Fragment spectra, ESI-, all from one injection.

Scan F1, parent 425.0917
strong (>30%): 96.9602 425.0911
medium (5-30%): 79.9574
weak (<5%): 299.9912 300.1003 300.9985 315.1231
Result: Tentative formulas, best first: C19H21O9S-, score 0.33; C20H17N4O5S-, score 0.08. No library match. CE 27.5.

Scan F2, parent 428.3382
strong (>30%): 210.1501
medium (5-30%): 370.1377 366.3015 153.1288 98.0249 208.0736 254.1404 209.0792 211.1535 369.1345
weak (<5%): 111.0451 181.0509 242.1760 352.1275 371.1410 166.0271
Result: Best ion formula, uncertain: C24H46NO5-. Estimated probability 0.63. CE 27.5.

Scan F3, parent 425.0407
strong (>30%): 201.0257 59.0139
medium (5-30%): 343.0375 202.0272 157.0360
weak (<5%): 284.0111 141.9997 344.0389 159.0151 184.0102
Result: Fragments with one fitting formula: 59.0139 C2H3O2-. Tentative formulas, best first: C15H13N4O9S-, score 0.63. If right, neutral C15H14N4O9S, [M-H]-. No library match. CE 27.5.

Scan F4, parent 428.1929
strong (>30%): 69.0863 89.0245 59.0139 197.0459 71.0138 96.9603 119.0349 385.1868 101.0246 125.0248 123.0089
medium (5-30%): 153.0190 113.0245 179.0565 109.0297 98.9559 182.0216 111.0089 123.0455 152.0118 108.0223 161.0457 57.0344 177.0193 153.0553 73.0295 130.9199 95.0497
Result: Neutral losses: HNCO to 385.1868. Fragments with one fitting formula: 125.0248 C6H5O3-, 113.0245 C5H5O3-, 111.0089 C5H3O3-, 109.0297 C6H5O2-, 101.0246 C4H5O3-, 89.0245 C3H5O3-, 71.0138 C3H3O2-, 59.0139 C2H3O2-. Often a marker: 113.0245 (hexuronic acid or hexose fragment), 89.0245 (lactate); isomers are possible. Formula: undetermined. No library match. CE 27.5.

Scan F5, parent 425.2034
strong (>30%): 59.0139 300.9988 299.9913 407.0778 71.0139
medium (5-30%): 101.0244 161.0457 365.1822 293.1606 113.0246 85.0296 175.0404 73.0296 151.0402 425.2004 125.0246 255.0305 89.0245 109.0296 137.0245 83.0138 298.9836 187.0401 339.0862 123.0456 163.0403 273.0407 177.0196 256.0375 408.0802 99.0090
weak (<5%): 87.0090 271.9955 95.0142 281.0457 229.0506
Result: Neutral losses: C2H4O2 to 365.1822, C5H8O4 to 293.1606. Fragments with one fitting formula: 161.0457 C6H9O5-, 125.0246 C6H5O3-, 113.0246 C5H5O3-, 101.0244 C4H5O3-, 85.0296 C4H5O2-, 73.0296 C3H5O2-, 71.0139 C3H3O2-, 59.0139 C2H3O2-. Often a marker: 161.0457 (hexose fragment), 113.0246 (hexuronic acid or hexose fragment); isomers are possible. Formula: undetermined. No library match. CE 27.5.

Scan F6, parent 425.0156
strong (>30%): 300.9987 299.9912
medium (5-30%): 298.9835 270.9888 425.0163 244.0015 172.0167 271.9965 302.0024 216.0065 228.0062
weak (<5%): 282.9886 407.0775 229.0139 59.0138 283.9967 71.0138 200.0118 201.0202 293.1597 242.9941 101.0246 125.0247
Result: Tentatively Eschweilenol a, O=c1oc2c(O)c(Oc3ccc(O)c(O)c3O)cc3c(=O)oc4c(O)c(O)cc1c4c23 or a related isomer (C20H10O11, [M-H]-). Class: Tannins. Estimated probability 0.51. CE 27.5.
Ranked candidates for C20H10O11 [M-H]-: Eschweilenol a, O=c1oc2c(O)c(Oc3ccc(O)c(O)c3O)cc3c(=O)oc4c(O)c(O)cc1c4c23 (11%); O=c1oc2c(Oc3ccc(O)c(O)c3O)c(O)cc3c(=O)oc4c(O)c(O)cc1c4c23 (in silico) (3%); other (86%)

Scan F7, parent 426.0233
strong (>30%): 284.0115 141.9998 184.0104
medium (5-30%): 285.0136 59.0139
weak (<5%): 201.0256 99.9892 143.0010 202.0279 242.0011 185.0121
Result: Fragments with one fitting formula: 59.0139 C2H3O2-. Tentative formulas, best first: C16H13NO11P-, score 0.44. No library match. CE 27.5.

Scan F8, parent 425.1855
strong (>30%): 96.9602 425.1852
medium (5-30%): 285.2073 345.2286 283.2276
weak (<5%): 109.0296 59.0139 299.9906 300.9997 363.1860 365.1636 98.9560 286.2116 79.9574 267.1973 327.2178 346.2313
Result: Neutral losses: SO3 to 345.2286. Tentative formulas, best first: C18H33O9S-, score 0.17. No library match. CE 27.5.

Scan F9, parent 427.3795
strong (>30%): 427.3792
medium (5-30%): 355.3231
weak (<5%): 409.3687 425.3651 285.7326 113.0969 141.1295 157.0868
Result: Neutral losses: H2O to 409.3687. Tentatively 17,20-dihydroxyhexacosanoic acid, CCCCCCC(O)CCC(O)CCCCCCCCCCCCCCCC(=O)O or a related isomer (C26H52O4, [M-H]-). Class: Fatty Acyls. Estimated probability 0.51. CE 27.5.
Ranked candidates for C26H52O4 [M-H]-: 15,18-dihydroxyhexacosanoic acid, CCCCCCCCC(O)CCC(O)CCCCCCCCCCCCCC(=O)O (20%); 17,20-dihydroxyhexacosanoic acid, CCCCCCC(O)CCC(O)CCCCCCCCCCCCCCCC(=O)O (19%); 10,13-dihydroxyhexacosanoic acid, CCCCCCCCCCCCCC(O)CCC(O)CCCCCCCCC(=O)O (9%); 18,21-dihydroxyhexacosanoic acid, CCCCCC(O)CCC(O)CCCCCCCCCCCCCCCCC(=O)O (8%); 11,14-dihydroxyhexacosanoic acid, CCCCCCCCCCCCC(O)CCC(O)CCCCCCCCCC(=O)O (7%); other (37%)

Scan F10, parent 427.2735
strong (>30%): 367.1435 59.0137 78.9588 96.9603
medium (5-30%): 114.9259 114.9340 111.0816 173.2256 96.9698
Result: Fragments with one fitting formula: 111.0816 C7H11O-, 59.0137 C2H3O2-. Formula: undetermined. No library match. CE 27.5.

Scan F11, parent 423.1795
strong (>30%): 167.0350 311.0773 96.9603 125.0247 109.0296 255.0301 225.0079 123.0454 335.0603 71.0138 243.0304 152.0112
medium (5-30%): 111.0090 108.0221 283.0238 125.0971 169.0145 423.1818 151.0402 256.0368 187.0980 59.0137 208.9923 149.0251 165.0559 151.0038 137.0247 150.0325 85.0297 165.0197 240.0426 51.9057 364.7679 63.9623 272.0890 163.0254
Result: Fragments with one fitting formula: 125.0971 C8H13O-, 125.0247 C6H5O3-, 123.0454 C7H7O2-, 111.0090 C5H3O3-, 109.0296 C6H5O2-, 85.0297 C4H5O2-, 71.0138 C3H3O2-, 59.0137 C2H3O2-. Formula: undetermined. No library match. CE 27.5.

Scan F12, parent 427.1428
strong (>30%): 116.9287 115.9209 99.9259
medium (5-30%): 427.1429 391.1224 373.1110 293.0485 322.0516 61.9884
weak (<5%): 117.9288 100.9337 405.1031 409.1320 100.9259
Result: Neutral losses: 2 H2O to 391.1224, 3 H2O to 373.1110. Formula: undetermined. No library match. CE 27.5.

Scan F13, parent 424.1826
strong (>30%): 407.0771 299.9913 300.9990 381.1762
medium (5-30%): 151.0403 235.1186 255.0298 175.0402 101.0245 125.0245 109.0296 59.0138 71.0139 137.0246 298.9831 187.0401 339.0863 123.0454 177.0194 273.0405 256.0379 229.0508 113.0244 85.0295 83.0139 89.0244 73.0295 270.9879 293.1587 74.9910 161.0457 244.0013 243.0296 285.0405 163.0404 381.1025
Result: Neutral losses: HNCO to 381.1762. Best ion formula, uncertain: C17H30NO11-. Much of the strong signal is not assigned to this ion. CE 27.5.

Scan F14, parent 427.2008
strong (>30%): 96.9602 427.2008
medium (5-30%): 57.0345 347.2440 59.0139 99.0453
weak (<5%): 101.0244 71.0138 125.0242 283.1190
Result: Fragments with one fitting formula: 99.0453 C5H7O2-, 59.0139 C2H3O2-, 57.0345 C3H5O-. Tentative formulas, best first: C18H35O9S-, score 0.20. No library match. CE 27.5.

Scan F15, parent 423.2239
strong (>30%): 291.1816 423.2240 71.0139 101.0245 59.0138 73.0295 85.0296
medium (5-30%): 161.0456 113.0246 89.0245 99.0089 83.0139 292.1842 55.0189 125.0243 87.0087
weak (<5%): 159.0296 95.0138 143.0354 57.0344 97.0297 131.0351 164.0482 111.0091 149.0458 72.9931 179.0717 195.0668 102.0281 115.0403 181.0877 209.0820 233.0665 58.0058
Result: Neutral losses: C5H8O4 to 291.1816. Tentatively CCCCCCCCOC1OC(COC2OCC(O)C(O)C2O)C(O)C(O)C1O or a related isomer (C19H36O10, [M-H]-). Class: Fatty Acyls. Estimated probability 0.70. CE 27.5.

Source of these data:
Study organism: Callistemon rigidus
Instrument: Q Exactive
Study: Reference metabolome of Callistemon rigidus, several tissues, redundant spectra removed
